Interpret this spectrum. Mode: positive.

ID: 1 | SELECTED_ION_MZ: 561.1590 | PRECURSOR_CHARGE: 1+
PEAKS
271.0600 | 100 [C15H11O5+]
473.1768 | 24
561.1560 | 17 [C27H29O13+ (precursor)]
517.1675 | 14
431.1678 | 8
334.6729 | 5
269.1147 | 5
//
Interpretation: Likely Apimaysin, CC1OC(c2c(O)cc3oc(-c4ccc(O)cc4)cc(=O)c3c2O)C(OC2OC(C)C(O)C(O)C2O)C(O)C1=O or a close isomer (C27H28O13, [M+H]+). This scan alone may not settle the call. Elutes at 356 s.
Possible structures for C27H28O13 [M+H]+ (probability): Apimaysin, CC1OC(c2c(O)cc3oc(-c4ccc(O)cc4)cc(=O)c3c2O)C(OC2OC(C)C(O)C(O)C2O)C(O)C1=O, p=0.38; CC1OC(c2c(O)cc(O)c3c(=O)cc(-c4ccc(O)cc4)oc23)C(OC2OC(C)C(O)C(O)C2O)C(=O)C1O, p=0.26; other, p=0.36

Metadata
Organism: Matricaria chamomilla var. recutita
Mass spectrometer: Orbitrap Fusion
Setting: botanical garden, adult live plants
Material: flower
Title: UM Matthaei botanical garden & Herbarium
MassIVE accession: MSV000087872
